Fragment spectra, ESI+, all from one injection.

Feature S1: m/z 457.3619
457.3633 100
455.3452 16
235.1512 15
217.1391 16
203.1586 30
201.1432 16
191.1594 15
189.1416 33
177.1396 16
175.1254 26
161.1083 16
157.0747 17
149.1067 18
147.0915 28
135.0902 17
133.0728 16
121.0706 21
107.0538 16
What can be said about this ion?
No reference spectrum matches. Formula: undetermined. Fragments with one fitting formula: 147.0915 C9H11N2+. Eluted at 5.4 min.

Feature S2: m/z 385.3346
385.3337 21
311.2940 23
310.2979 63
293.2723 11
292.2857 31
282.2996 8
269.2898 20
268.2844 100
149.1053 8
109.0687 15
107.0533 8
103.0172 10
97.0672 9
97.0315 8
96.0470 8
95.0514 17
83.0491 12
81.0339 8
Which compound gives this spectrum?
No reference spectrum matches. Formula: undetermined. Fragments with one fitting formula: 83.0491 C5H7O+, 81.0339 C5H5O+. Eluted at 5.5 min.

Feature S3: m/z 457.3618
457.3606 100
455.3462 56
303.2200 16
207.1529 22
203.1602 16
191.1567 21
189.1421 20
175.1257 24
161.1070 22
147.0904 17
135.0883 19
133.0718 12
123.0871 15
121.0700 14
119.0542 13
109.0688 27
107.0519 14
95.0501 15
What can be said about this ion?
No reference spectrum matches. Formula: undetermined. Fragments with one fitting formula: 161.1070 C10H13N2+. Eluted at 5.5 min.

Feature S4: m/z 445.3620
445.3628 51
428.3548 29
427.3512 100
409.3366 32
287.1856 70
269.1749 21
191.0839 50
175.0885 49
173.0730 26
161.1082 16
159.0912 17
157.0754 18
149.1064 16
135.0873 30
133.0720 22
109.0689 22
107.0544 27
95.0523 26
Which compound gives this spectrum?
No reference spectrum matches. Formula: undetermined. Mass differences fit H2O to 427.3512. Eluted at 5.5 min.

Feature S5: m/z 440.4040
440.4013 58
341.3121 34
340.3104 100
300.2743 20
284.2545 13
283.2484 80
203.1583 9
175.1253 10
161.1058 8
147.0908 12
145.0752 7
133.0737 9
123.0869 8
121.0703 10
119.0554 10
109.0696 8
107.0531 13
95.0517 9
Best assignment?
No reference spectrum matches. Formula: undetermined. Eluted at 5.6 min.

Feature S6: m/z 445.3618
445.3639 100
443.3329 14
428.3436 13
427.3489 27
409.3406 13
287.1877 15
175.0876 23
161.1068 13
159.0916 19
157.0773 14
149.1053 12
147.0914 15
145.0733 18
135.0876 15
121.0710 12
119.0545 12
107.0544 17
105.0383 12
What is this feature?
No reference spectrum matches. Formula: undetermined. Mass differences fit 2 H2O to 409.3406. Fragments with one fitting formula: 159.0916 C10H11N2+, 147.0914 C9H11N2+. Eluted at 5.6 min.

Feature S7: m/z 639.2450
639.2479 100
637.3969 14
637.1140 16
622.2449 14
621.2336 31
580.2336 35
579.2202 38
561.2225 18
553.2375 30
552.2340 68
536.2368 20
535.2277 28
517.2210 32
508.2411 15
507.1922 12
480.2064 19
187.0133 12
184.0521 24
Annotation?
Tentative composition C35H35N4O8+. This scan alone may not settle the call. Eluted at 5.6 min.

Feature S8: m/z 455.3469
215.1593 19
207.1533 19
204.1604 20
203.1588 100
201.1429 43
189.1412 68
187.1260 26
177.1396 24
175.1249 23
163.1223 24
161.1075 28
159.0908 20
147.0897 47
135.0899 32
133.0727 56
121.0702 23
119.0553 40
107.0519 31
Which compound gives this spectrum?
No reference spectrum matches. Formula: undetermined. Fragments with one fitting formula: 161.1075 C10H13N2+. Eluted at 5.7 min.

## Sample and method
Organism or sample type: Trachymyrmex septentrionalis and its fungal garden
Mass spectrometer: impact HD
Study design: Extracts of Trachymyrmex septentrionalis fungus gardens were collected on sampling trips in New Jersey (2017) and North Carolina (2019) and profiled by LC-MS/MS. The design is observational, comparing sampling region and garden chamber, with blanks, QC and standards included.
Run details: latitude and longitude as deposited: 39.69 N, 74.55 W; extract: dichloromethane:methanol 2:1; material: fungus garden
Project: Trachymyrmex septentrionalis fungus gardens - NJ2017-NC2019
